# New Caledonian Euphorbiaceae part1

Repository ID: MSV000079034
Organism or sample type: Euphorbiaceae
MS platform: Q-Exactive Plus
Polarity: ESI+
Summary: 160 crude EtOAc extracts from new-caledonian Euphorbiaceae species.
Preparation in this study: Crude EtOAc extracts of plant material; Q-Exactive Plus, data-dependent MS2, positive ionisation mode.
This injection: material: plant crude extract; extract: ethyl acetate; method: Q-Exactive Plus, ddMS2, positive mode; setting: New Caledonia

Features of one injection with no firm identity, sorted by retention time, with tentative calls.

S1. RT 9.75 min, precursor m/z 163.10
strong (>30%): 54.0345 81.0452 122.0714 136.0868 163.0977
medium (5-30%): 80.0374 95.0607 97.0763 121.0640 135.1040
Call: Small ions: 95.0607 C5H7N2+, 81.0452 C4H5N2+, 54.0345 C3H4N+.

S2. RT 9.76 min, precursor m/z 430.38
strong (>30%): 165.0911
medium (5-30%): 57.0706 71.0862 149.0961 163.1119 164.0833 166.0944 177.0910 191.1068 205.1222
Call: Small ions: 71.0862 C5H11+, 57.0706 C4H9+. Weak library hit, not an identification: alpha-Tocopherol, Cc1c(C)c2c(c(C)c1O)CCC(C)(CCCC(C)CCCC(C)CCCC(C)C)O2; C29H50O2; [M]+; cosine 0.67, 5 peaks.

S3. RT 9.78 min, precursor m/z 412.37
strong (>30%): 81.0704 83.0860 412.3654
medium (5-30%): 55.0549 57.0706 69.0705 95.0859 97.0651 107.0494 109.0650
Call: Small ions: 97.0651 C6H9O+, 95.0859 C7H11+, 83.0860 C6H11+, 81.0704 C6H9+, 69.0705 C5H9+, 57.0706 C4H9+, 55.0549 C4H7+.

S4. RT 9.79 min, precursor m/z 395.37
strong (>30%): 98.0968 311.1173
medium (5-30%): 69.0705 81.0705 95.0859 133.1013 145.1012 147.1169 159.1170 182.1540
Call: Small ions: 159.1170 C12H15+, 147.1169 C11H15+, 145.1012 C11H13+, 133.1013 C10H13+, 98.0968 C6H12N+, 95.0859 C7H11+, 81.0705 C6H9+, 69.0705 C5H9+.

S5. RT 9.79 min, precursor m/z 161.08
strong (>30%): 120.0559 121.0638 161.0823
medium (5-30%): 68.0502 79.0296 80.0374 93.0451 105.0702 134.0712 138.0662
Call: Small ions: 93.0451 C5H5N2+, 79.0296 C4H3N2+, 68.0502 C4H6N+.

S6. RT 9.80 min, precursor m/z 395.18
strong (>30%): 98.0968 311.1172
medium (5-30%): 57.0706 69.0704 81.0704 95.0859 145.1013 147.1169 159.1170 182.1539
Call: Small ions: 159.1170 C12H15+, 147.1169 C11H15+, 145.1013 C11H13+, 98.0968 C6H12N+, 95.0859 C7H11+, 81.0704 C6H9+, 69.0704 C5H9+, 57.0706 C4H9+.

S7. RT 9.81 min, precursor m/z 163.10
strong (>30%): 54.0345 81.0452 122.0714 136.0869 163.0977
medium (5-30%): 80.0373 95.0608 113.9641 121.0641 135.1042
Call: Small ions: 95.0608 C5H7N2+, 81.0452 C4H5N2+, 54.0345 C3H4N+.

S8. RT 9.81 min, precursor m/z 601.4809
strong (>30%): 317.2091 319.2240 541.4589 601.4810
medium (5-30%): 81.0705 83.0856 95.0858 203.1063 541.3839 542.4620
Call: Small ions: 95.0858 C7H11+, 83.0856 C6H11+, 81.0705 C6H9+.

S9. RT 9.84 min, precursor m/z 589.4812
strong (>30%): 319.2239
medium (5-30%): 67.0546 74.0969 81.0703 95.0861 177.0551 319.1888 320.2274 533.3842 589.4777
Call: Small ions: 95.0861 C7H11+, 81.0703 C6H9+, 74.0969 C4H12N+, 67.0546 C5H7+.

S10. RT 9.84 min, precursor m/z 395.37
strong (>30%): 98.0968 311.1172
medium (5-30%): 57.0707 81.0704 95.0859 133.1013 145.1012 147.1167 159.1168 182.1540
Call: Small ions: 159.1168 C12H15+, 147.1167 C11H15+, 145.1012 C11H13+, 133.1013 C10H13+, 98.0968 C6H12N+, 95.0859 C7H11+, 81.0704 C6H9+, 57.0707 C4H9+.

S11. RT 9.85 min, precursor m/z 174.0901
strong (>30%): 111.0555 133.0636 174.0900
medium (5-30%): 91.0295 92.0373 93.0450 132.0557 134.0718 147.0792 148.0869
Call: Small ions: 132.0557 C7H6N3+.

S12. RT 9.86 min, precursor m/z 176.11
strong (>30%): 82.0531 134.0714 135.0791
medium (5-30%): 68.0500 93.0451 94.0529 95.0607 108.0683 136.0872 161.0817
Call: Unknown.

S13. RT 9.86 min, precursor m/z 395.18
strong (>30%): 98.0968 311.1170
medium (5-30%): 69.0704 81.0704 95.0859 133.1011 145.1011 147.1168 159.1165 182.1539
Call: Small ions: 159.1165 C12H15+, 147.1168 C11H15+, 145.1011 C11H13+, 133.1011 C10H13+, 98.0968 C6H12N+, 95.0859 C7H11+, 81.0704 C6H9+, 69.0704 C5H9+.

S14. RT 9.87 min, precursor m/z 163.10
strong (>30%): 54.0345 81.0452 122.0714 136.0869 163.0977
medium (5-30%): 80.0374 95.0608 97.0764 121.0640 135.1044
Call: Small ions: 95.0608 C5H7N2+, 81.0452 C4H5N2+, 54.0345 C3H4N+.

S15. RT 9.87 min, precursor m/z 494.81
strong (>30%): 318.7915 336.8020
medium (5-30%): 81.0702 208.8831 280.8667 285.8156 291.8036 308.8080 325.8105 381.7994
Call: Likely inorganic or metal-containing ion. Estimated probability 0.80.

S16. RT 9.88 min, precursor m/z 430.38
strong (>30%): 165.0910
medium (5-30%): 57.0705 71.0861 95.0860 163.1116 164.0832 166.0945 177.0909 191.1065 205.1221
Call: Small ions: 95.0860 C7H11+, 71.0861 C5H11+, 57.0705 C4H9+. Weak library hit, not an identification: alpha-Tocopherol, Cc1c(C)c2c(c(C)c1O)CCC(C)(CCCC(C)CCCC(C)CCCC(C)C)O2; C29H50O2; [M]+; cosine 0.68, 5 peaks.

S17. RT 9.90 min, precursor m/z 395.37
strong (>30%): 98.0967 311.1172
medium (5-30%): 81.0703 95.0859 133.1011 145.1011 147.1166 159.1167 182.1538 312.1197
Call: Small ions: 159.1167 C12H15+, 147.1166 C11H15+, 145.1011 C11H13+, 133.1011 C10H13+, 98.0967 C6H12N+, 95.0859 C7H11+, 81.0703 C6H9+.

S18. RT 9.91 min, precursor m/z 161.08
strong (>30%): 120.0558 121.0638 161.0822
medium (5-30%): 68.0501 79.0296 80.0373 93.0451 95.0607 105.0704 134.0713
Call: Small ions: 95.0607 C5H7N2+, 93.0451 C5H5N2+, 79.0296 C4H3N2+, 68.0501 C4H6N+.

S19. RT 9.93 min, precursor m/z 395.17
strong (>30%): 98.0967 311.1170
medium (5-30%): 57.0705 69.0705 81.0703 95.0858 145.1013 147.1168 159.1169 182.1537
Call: Small ions: 159.1169 C12H15+, 147.1168 C11H15+, 145.1013 C11H13+, 98.0967 C6H12N+, 95.0858 C7H11+, 81.0703 C6H9+, 69.0705 C5H9+, 57.0705 C4H9+.

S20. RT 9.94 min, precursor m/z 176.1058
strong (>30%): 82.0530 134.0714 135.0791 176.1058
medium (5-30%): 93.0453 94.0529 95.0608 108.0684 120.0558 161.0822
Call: Small ions: 134.0714 C7H8N3+, 120.0558 C6H6N3+.

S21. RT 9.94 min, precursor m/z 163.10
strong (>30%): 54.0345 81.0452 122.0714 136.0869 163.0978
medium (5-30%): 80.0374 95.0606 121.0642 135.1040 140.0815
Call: Small ions: 95.0606 C5H7N2+, 81.0452 C4H5N2+, 54.0345 C3H4N+.

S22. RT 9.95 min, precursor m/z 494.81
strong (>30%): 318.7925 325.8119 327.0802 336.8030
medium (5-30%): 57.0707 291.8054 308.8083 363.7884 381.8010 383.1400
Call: Likely inorganic or metal-containing ion. Estimated probability 0.80.

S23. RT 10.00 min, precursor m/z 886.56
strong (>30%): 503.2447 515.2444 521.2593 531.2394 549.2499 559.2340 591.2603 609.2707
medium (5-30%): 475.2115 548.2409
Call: Tentative composition C55H73N4O6+. The selected precursor is its M+1 isotope peak. Estimated probability 0.51.

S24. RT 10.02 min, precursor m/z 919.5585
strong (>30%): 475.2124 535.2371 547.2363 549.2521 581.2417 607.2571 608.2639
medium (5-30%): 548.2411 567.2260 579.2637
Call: Not annotated.

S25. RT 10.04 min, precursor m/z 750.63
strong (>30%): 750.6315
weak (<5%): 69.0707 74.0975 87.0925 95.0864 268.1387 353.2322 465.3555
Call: Small ions: 95.0864 C7H11+, 87.0925 C4H11N2+, 69.0707 C5H9+.

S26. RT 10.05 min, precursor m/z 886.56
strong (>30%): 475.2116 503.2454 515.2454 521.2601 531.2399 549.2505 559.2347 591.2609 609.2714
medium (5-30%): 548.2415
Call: Tentative composition C55H73N4O6+. The selected precursor is its M+1 isotope peak. Estimated probability 0.67.

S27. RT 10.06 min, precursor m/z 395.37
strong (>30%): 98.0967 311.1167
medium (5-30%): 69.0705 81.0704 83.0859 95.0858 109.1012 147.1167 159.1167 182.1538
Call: Small ions: 159.1167 C12H15+, 147.1167 C11H15+, 109.1012 C8H13+, 98.0967 C6H12N+, 95.0858 C7H11+, 83.0859 C6H11+, 81.0704 C6H9+, 69.0705 C5H9+.

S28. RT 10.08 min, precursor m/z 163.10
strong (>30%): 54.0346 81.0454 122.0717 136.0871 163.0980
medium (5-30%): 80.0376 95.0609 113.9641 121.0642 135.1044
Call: Small ions: 136.0871 C7H10N3+, 95.0609 C5H7N2+, 81.0454 C4H5N2+, 54.0346 C3H4N+.

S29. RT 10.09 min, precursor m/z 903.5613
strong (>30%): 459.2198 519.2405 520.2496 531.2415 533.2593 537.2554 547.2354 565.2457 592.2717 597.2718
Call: No annotation.

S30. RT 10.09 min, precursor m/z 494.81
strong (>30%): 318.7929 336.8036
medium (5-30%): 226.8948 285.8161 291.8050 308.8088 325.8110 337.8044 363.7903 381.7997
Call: Likely inorganic or metal-containing ion. Estimated probability 0.80.
